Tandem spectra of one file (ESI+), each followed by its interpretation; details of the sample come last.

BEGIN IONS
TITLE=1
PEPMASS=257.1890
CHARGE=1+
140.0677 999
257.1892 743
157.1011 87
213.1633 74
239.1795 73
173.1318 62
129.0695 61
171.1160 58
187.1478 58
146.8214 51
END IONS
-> Composition C18H25O+; not identified further. Some main peaks are unassigned, so the spectrum may be mixed. Retention time: 6.6 min.

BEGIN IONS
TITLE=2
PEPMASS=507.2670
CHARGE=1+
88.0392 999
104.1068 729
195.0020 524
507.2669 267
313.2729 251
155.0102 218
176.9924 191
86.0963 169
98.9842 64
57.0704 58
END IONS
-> Small ions: 104.1068 C5H14NO+, 88.0392 C3H6NO2+, 86.0963 C5H12N+, 57.0704 C4H9+. Often a marker: 104.1068 (choline); isomers are possible. No confident formula. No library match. Retention time: 6.6 min.

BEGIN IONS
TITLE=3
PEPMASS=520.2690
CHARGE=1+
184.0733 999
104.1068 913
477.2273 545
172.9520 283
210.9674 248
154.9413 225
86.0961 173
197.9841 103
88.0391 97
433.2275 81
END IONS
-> Small ions: 104.1068 C5H14NO+, 88.0391 C3H6NO2+, 86.0961 C5H12N+. Often a marker: 104.1068 (choline); isomers are possible. Formula candidates: C26H43NNaO6S+, score 0.09. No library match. Retention time: 6.7 min.

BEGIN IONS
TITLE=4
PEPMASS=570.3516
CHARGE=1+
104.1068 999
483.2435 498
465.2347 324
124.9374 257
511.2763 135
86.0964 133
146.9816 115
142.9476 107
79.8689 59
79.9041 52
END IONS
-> C28H54NNaO7P+; most likely C28H54NO7P as [M+Na]+. No structure assigned. Retention time: 6.7 min.

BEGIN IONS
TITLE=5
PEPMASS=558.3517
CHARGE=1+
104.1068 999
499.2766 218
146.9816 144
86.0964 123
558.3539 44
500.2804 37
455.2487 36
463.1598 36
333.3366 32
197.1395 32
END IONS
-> A weak lead: LPC 19:1, C27H54NO7P, [M+Na]+. Retention time: 6.7 min.
Peaks: 86.0964 = C5H12N+; 104.1068 = C5H14NO+; 146.9816 = C2H5NaO4P+; 499.2766 = C24H45NaO7P+ loss of C3H9N; 558.3539 = C27H54NNaO7P+ (precursor)

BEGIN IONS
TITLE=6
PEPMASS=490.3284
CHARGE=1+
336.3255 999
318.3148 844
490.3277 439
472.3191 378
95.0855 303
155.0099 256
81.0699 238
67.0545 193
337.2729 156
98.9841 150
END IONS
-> Likely the lipid LPE O-20:3 (C25H48NO6P, [M+H]+). Retention time: 6.7 min.
Peaks: 67.0545 = C5H7+; 81.0699 = C6H9+; 95.0855 = C7H11+; 98.9841 = H4O4P+; 155.0099 = C3H8O5P+; 318.3148 = C22H40N+ loss of C3H9O6P; 336.3255 = C22H42NO+ loss of C3H7O5P; 337.2729 = C21H37O3+ loss of C4H12NO3P; 472.3191 = C25H47NO5P+ loss of H2O; 490.3277 = C25H49NO6P+ (precursor)

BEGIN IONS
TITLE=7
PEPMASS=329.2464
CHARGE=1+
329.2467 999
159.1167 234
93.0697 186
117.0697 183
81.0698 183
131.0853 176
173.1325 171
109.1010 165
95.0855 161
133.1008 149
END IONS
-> Likely the lipid FA 22:5;O (C22H34O3, [M+H-H2O]+). Retention time: 6.7 min.
Peaks: 81.0698 = C6H9+; 93.0697 = C7H9+; 95.0855 = C7H11+; 109.1010 = C8H13+; 117.0697 = C9H9+; 131.0853 = C10H11+ loss of C12H22O2; 133.1008 = C10H13+ loss of C12H20O2; 159.1167 = C12H15+ loss of C10H18O2; 173.1325 = C13H17+ loss of C9H16O2; 329.2467 = C22H33O2+ (precursor)

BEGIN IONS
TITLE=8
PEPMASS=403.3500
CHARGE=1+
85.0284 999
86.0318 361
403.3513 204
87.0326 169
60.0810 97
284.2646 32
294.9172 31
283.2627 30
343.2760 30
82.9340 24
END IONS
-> Small ions: 85.0284 C4H5O2+, 60.0810 C3H10N+. Often a marker: 85.0284 (the acylcarnitine marker); isomers are possible. No confident formula. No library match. Retention time: 6.7 min.

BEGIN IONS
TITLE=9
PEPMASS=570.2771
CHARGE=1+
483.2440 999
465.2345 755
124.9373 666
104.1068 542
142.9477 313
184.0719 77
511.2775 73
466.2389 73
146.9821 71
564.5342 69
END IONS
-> Small ions: 104.1068 C5H14NO+. Often a marker: 104.1068 (choline); isomers are possible. No confident formula. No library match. Retention time: 6.7 min.

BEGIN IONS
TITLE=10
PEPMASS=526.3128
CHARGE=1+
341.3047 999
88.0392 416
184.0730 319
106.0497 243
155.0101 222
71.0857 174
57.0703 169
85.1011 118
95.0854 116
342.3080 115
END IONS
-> A weak lead: LPS 18:0, C24H48NO9P, [M+H]+. Retention time: 6.7 min.
Peaks: 57.0703 = C4H9+; 71.0857 = C5H11+; 85.1011 = C6H13+; 88.0392 = C3H6NO2+; 95.0854 = C7H11+; 106.0497 = C3H8NO3+; 155.0101 = C3H8O5P+; 184.0730 = C5H15NO4P+; 341.3047 = C21H41O3+ loss of C3H8NO6P

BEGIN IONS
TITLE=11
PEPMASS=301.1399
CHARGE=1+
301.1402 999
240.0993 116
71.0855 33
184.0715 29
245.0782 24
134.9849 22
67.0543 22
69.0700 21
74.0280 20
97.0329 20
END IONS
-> Ion formula probably C16H22NaO4+. This scan alone may not settle the call. Retention time: 6.7 min.

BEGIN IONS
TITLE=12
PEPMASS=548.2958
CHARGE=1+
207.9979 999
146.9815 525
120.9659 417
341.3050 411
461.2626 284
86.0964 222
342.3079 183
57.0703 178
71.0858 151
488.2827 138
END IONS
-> A weak lead: LPS 18:0, C24H48NO9P, [M+Na]+. Retention time: 6.8 min.
Peaks: 57.0703 = C4H9+; 71.0858 = C5H11+; 86.0964 = C5H12N+; 146.9815 = C2H5NaO4P+; 207.9979 = C3H8NNaO6P+; 341.3050 = C21H41O3+; 461.2626 = C21H43NaO7P+ loss of C3H5NO2

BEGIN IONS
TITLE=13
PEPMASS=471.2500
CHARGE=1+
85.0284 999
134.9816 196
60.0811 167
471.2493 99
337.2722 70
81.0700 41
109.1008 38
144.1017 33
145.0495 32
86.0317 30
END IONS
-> Small ions: 85.0284 C4H5O2+, 60.0811 C3H10N+. Often a marker: 85.0284 (the acylcarnitine marker); isomers are possible. No confident formula. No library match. Retention time: 6.8 min.

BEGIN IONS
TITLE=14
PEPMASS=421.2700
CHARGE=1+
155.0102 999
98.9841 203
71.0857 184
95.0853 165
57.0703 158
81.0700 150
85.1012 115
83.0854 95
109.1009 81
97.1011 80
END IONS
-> Ion formula probably C21H42O6P+. Class: Glycerophospholipids. Retention time: 6.8 min.
Ranked candidates for C21H41O6P [M+H]+: CPA(18:0/0:0), CCCCCCCCCCCCCCCCCC(=O)OCC1COP(=O)(O)O1 0.41; other 0.59
Peaks: 57.0703 = C4H9+; 71.0857 = C5H11+; 81.0700 = C6H9+; 83.0854 = C6H11+; 85.1012 = C6H13+; 95.0853 = C7H11+; 97.1011 = C7H13+; 98.9841 = H4O4P+; 109.1009 = C8H13+; 155.0102 = C3H8O5P+

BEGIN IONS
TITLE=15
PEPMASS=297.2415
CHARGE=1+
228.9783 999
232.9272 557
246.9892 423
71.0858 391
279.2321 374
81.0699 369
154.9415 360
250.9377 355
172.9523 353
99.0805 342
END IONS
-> C18H33O3+; most likely C18H32O3 as [M+H]+. No structure assigned. Some main peaks are unassigned, so the spectrum may be mixed. Retention time: 6.8 min.

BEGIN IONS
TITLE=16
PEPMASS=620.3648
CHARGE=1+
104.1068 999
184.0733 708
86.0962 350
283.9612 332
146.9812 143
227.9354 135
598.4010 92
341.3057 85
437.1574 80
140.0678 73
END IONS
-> Small ions: 104.1068 C5H14NO+, 86.0962 C5H12N+. Often a marker: 104.1068 (choline); isomers are possible. No confident formula. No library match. Retention time: 6.8 min.

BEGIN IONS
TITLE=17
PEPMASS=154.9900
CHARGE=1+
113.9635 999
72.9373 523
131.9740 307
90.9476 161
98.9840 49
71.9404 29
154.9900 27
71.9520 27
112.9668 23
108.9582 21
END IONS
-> Reads as inorganic or metal-containing ion. Retention time: 6.8 min.

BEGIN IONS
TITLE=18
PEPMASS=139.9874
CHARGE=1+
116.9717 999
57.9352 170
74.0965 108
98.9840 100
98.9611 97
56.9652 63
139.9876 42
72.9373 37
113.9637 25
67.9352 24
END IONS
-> Reads as inorganic or metal-containing ion. Retention time: 6.9 min.

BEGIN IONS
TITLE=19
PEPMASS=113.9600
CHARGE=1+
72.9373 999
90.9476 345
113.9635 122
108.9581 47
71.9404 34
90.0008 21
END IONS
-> Reads as inorganic or metal-containing ion. Retention time: 6.9 min.

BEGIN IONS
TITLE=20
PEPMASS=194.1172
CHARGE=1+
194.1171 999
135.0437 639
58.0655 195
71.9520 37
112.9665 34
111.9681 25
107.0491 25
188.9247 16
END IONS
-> Tentatively (4-carboxyphenyl)methyl-trimethylazanium, C[N+](C)(C)Cc1ccc(C(=O)O)cc1 (C11H16NO2, [M]+). Retention time: 6.9 min.
Ranked candidates for C11H16NO2 [M]+: (4-carboxyphenyl)methyl-trimethylazanium, C[N+](C)(C)Cc1ccc(C(=O)O)cc1 0.58; (3-carboxyphenyl)methyl-trimethylazanium, C[N+](C)(C)Cc1cccc(C(=O)O)c1 0.06; other 0.36
Peaks: 58.0655 = C3H8N+ loss of C8H8O2; 135.0437 = C8H7O2+ loss of C3H9N; 194.1171 = C11H16NO2+ (precursor)

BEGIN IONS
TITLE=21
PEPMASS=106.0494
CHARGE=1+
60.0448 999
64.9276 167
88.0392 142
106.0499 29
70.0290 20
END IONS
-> [M+H]+ of C3H7NO3, probably SERINE, NC(CO)C(=O)O. Retention time: 6.9 min.
Ranked candidates for C3H7NO3 [M+H]+: SERINE, NC(CO)C(=O)O 0.82; other 0.18
Peaks: 60.0448 = C2H6NO+ loss of CH2O2; 88.0392 = C3H6NO2+ loss of H2O; 106.0499 = C3H8NO3+ (precursor)

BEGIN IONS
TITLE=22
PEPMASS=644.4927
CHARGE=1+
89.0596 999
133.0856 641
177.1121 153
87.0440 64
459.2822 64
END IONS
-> C32H70NO11+; most likely C32H66O11 as [M+NH4]+. No structure assigned. Class: Organooxygen compounds. Retention time: 6.9 min.
Ranked candidates for C32H66O11 [M+NH4]+: CCCCCCCCCCCCOCCOCCOCCOCCOCCOCCOCCOCCOCCOCCO 0.37; CC(C)CC(C)CC(CC(C)C)OCCOCCOCCOCCOCCOCCOCCOCCOCCOCCO 0.06; CCCCCCCCCCC(C)OCCOCCOCCOCCOCCOCCOCCOCCOCCOCCO (in silico) 0.04; other 0.53
Peaks: 87.0440 = C4H7O2+; 89.0596 = C4H9O2+; 133.0856 = C6H13O3+; 177.1121 = C8H17O4+

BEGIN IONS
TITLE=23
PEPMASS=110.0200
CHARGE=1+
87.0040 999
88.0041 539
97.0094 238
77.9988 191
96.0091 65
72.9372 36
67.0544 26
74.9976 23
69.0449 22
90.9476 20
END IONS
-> Likely magnesium adduct ion: MgC2H4N3O+. This scan alone may not settle the call. Retention time: 6.9 min.

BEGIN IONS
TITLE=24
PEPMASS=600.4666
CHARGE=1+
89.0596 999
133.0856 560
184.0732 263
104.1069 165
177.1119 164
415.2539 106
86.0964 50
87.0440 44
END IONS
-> [M+NH4]+ of C30H62O10; probably Polidocanol, CCCCCCCCCCCCOCCOCCOCCOCCOCCOCCOCCOCCOCCO or a near isomer. Class: Organooxygen compounds. Retention time: 7.0 min.
Ranked candidates for C30H62O10 [M+NH4]+: Polidocanol, CCCCCCCCCCCCOCCOCCOCCOCCOCCOCCOCCOCCOCCO 0.86; other 0.14
Peaks: 87.0440 = C4H7O2+; 89.0596 = C4H9O2+; 133.0856 = C6H13O3+; 177.1119 = C8H17O4+; 184.0732 = C9H12O4+•; 415.2539 = C18H39O10+ loss of C12H27N

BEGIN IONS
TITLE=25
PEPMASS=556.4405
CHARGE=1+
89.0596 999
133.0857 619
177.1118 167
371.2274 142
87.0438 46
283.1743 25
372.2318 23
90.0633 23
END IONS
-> [M+NH4]+ of C28H58O9; probably Octaethylene glycol monododecyl ether, CCCCCCCCCCCCOCCOCCOCCOCCOCCOCCOCCOCCO or a near isomer. Class: Organooxygen compounds. Retention time: 7.0 min.
Ranked candidates for C28H58O9 [M+NH4]+: Octaethylene glycol monododecyl ether, CCCCCCCCCCCCOCCOCCOCCOCCOCCOCCOCCOCCO 0.75; other 0.25
Peaks: 87.0438 = C4H7O2+; 89.0596 = C4H9O2+; 133.0857 = C6H13O3+; 177.1118 = C8H17O4+; 371.2274 = C16H35O9+ loss of C12H27N

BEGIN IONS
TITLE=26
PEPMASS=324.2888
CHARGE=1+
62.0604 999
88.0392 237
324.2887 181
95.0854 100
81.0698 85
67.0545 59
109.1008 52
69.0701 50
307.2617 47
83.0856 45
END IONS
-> A weak lead: NAE 18:2, C20H37NO2, [M+H]+. Retention time: 7.0 min.
Peaks: 62.0604 = C2H8NO+; 67.0545 = C5H7+; 69.0701 = C5H9+; 81.0698 = C6H9+; 83.0856 = C6H11+; 88.0392 = C3H6NO2+; 95.0854 = C7H11+; 109.1008 = C8H13+; 307.2617 = C20H35O2+ loss of NH3; 324.2887 = C20H38NO2+ (precursor)

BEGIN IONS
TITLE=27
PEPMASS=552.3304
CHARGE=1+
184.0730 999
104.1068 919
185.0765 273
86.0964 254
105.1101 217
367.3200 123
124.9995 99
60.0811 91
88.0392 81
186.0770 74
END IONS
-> A weak lead: LPC 18:2;O2, C26H50NO9P, [M+H]+. Retention time: 7.0 min.
Peaks: 60.0811 = C3H10N+; 86.0964 = C5H12N+; 88.0392 = C3H6NO2+; 104.1068 = C5H14NO+; 124.9995 = C2H6O4P+; 184.0730 = C5H15NO4P+; 367.3200 = C23H43O3+ loss of C3H8NO6P

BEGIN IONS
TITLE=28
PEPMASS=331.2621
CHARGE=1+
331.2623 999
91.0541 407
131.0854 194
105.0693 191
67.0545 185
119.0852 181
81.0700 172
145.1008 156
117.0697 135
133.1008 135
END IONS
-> C22H35O2+; most likely C22H34O2 as [M+H]+. No structure assigned. Class: Fatty Acyls. Retention time: 7.0 min.
Peaks: 67.0545 = C5H7+; 81.0700 = C6H9+; 91.0541 = C7H7+; 105.0693 = C8H9+; 117.0697 = C9H9+; 119.0852 = C9H11+; 131.0854 = C10H11+; 133.1008 = C10H13+ loss of C12H22O2; 145.1008 = C11H13+ loss of C11H22O2; 331.2623 = C22H35O2+ (precursor)

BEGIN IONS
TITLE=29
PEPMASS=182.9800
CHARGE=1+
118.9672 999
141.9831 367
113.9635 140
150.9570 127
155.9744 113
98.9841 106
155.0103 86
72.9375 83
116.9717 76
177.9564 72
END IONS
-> Reads as inorganic or metal-containing ion. Retention time: 7.0 min.

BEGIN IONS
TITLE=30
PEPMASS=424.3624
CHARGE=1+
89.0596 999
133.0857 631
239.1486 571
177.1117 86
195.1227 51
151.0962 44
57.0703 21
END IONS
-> [M+NH4]+ of C22H46O6; probably Laureth-5, CCCCCCCCCCCCOCCOCCOCCOCCOCCO or a near isomer. Retention time: 7.0 min.
Ranked candidates for C22H46O6 [M+NH4]+: Laureth-5, CCCCCCCCCCCCOCCOCCOCCOCCOCCO 0.49; CCCCCCCCCCC(C)OCCOCCOCCOCCOCCO 0.17; CCCCCCCCCC(CC)OCCOCCOCCOCCOCCO 0.09; CCCCCCCC(CCCC)OCCOCCOCCOCCOCCO 0.04; other 0.21
Peaks: 151.0962 = C6H15O4+; 195.1227 = C8H19O5+; 239.1486 = C10H23O6+ loss of C12H27N

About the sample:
Species: Mus musculus
Acquired on: Q Exactive
Preparation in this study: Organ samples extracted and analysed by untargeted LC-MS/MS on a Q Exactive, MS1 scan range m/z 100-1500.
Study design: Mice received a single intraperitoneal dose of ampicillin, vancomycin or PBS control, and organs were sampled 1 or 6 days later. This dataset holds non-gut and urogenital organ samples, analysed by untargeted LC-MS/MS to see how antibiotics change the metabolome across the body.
Sex: female
Material: spleen
Data set: ABX 3D Mouse Plates 22-28
Tags: 3DMouse
